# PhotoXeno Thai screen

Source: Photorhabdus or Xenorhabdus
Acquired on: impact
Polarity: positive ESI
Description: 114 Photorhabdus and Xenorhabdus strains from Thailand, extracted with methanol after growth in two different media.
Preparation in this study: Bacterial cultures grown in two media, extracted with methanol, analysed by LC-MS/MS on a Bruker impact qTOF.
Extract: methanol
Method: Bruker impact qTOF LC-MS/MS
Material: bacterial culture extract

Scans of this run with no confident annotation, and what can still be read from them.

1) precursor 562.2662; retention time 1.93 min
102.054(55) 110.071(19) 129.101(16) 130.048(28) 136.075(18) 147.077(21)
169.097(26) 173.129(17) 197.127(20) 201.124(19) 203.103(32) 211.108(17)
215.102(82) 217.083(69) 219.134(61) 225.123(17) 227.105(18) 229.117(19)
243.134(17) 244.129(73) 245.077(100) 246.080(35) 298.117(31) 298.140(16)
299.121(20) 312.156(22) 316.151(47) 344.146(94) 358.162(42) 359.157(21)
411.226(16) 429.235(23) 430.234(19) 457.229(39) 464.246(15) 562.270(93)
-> Fragments with one fitting formula: 102.054 C4H8NO2+.

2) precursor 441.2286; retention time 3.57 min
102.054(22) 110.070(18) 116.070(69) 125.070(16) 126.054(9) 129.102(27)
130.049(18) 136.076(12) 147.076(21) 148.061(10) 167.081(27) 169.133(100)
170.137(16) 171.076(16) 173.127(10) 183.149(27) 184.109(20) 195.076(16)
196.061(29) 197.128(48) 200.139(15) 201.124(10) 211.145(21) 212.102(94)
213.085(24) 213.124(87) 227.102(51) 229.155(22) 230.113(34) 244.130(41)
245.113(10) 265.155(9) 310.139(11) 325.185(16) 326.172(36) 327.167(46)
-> Ion formula probably C20H33N4O7+. (p = 0.63)

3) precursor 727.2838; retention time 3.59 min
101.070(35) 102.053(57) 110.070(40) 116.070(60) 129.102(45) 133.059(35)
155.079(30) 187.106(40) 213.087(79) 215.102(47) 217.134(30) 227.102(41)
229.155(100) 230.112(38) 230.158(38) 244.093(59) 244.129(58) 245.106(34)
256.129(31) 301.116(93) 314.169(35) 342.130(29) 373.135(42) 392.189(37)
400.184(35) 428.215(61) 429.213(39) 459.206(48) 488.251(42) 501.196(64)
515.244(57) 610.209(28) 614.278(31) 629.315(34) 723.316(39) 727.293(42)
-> Fragments with one fitting formula: 116.070 C5H10NO2+, 102.053 C4H8NO2+, 101.070 C4H9N2O+.

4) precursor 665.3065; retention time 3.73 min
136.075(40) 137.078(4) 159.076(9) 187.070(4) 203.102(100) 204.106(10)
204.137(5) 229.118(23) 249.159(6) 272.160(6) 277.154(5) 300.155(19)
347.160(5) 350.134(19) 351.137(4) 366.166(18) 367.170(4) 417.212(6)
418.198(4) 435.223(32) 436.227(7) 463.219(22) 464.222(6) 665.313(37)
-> Likely formula C30H44N6O11 ([M+H]+, ion C30H45N6O11+). (p = 0.77)

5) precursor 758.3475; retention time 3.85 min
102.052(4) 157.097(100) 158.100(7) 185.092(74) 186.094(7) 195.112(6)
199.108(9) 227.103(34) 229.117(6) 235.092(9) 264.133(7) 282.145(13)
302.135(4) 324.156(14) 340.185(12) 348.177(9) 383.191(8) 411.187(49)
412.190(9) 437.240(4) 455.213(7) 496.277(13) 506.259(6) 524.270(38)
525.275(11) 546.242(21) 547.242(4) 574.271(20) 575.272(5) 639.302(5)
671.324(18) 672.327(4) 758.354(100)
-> Ion formula probably C32H52N7O14+. (p = 0.68)

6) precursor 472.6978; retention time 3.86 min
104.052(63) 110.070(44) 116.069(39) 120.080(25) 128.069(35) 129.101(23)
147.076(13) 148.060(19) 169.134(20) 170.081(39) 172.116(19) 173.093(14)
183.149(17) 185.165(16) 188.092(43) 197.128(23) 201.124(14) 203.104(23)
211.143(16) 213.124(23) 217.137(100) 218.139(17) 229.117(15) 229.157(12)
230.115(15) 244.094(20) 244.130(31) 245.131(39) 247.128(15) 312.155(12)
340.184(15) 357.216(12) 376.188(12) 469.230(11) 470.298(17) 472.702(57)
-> Fragments with one fitting formula: 116.069 C5H10NO2+.

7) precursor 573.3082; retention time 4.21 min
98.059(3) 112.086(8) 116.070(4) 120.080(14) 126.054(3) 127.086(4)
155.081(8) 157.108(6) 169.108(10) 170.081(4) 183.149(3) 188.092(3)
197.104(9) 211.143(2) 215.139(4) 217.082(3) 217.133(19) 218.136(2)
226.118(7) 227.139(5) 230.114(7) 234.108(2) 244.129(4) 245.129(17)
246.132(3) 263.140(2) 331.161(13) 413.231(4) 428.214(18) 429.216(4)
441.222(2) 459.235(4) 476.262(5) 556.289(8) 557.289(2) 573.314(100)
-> [M+H]+ of C27H40N8O6; a weak lead is NC(N)=NCCCC(N)C(=O)NCC(=O)N1CCCC1C(=O)NC(Cc1ccccc1)C(=O)N1CCCC1C(=O)O or something close to it. Likely class: Polypeptides. (p = 0.50).
Possible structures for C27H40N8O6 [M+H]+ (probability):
  NC(N)=NCCCC(N)C(=O)NCC(=O)N1CCCC1C(=O)NC(Cc1ccccc1)C(=O)N1CCCC1C(=O)O, p=0.10
  none of these, p=0.90

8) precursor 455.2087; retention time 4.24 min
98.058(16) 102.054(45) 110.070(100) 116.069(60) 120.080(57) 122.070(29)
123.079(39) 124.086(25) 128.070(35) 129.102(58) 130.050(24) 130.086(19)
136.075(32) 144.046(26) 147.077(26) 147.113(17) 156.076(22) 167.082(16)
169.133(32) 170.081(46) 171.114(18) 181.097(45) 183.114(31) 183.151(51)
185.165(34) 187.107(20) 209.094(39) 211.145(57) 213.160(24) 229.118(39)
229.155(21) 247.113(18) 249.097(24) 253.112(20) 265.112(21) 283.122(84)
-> Likely formula C20H32N4O9 ([M+H-H2O]+, ion C20H31N4O8+). This scan alone may not settle the call. (p = 0.78).
Possible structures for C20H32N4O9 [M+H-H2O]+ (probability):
  CC(C)C(NC(=O)C(CCC(=O)O)NC(=O)C1CCCN1C(=O)C(N)CCC(=O)O)C(=O)O (in silico), p=0.13
  none of these, p=0.87

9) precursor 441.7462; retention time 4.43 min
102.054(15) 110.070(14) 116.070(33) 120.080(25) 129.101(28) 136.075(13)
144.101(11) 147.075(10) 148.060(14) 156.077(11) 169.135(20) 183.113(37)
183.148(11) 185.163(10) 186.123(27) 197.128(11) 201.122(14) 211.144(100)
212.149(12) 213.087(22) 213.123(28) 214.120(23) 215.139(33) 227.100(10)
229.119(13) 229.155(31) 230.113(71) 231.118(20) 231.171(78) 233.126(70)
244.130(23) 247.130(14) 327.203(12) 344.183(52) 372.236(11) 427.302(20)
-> Fragments with one fitting formula: 116.070 C5H10NO2+, 102.054 C4H8NO2+.

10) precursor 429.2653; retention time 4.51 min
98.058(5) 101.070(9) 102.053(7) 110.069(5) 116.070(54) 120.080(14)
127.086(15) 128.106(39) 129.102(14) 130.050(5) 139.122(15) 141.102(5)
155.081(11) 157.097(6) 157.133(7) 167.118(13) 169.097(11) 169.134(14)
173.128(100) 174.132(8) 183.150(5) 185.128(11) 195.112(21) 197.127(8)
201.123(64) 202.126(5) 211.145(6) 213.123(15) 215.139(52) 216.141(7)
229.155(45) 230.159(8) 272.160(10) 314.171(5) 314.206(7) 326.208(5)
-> Ion formula probably C20H37N4O6+. This ion alone may not settle the call. (p = 0.65)

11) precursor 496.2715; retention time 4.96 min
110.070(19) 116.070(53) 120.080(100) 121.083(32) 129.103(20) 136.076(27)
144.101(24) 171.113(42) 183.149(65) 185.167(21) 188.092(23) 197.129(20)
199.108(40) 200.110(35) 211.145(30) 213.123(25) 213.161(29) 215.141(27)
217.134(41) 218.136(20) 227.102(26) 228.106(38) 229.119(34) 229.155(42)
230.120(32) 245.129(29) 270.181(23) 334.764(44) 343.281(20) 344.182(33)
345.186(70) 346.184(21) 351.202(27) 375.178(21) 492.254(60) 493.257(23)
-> Likely formula C23H37N5O7 ([M+H]+, ion C23H38N5O7+). Likely class: Polypeptides. This scan alone may not settle the call. (p = 0.89).
Possible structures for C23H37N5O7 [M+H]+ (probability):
  CCC(C)C(NC(=O)C1CCCN1C(=O)CNC(=O)C1CCC(=O)N1)C(=O)NC(C(=O)O)C(C)C (in silico), p=0.12
  CC(C)CC(NC(=O)C1CCCN1C(=O)CNC(=O)C1CCC(=O)N1)C(=O)NC(C(=O)O)C(C)C (in silico), p=0.03
  none of these, p=0.85

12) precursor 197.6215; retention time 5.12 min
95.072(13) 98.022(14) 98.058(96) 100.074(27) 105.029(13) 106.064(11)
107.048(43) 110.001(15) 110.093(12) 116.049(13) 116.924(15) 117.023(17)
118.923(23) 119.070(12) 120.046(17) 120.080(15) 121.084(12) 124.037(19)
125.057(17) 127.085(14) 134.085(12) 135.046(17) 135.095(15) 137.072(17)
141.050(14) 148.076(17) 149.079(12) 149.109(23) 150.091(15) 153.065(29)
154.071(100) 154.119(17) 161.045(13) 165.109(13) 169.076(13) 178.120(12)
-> No annotation.

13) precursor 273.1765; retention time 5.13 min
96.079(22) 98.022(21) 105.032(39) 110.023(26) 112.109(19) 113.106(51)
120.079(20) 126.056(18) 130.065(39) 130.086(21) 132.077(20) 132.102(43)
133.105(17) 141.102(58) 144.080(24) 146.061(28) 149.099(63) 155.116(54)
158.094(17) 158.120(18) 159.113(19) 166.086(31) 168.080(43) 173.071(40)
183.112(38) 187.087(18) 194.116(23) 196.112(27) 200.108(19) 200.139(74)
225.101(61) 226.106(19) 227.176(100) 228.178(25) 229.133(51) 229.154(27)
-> Fragments with one fitting formula: 113.106 C6H13N2+.

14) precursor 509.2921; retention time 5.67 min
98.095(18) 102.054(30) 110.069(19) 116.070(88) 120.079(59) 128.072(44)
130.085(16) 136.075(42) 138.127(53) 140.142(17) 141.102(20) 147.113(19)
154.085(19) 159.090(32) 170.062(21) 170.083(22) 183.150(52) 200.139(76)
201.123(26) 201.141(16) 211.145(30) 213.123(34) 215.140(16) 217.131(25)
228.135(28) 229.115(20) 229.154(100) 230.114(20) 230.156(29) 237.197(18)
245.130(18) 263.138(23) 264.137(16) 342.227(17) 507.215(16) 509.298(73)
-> Fragments with one fitting formula: 128.072 C6H10NO2+, 116.070 C5H10NO2+, 102.054 C4H8NO2+.

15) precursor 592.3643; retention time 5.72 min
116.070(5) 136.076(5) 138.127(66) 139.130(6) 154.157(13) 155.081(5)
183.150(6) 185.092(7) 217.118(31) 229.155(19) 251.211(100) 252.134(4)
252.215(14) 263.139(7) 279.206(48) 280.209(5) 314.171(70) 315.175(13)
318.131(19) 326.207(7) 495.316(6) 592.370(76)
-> Fragments with one fitting formula: 154.157 C10H20N+, 116.070 C5H10NO2+.

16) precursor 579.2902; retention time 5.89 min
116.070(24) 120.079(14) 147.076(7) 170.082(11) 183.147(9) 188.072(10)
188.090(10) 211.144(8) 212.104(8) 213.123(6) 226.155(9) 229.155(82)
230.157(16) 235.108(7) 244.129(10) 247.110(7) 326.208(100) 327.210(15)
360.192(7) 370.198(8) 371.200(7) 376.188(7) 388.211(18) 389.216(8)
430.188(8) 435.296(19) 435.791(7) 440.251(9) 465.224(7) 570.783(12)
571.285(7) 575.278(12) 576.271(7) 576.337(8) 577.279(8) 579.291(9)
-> Fragments with one fitting formula: 116.070 C5H10NO2+.
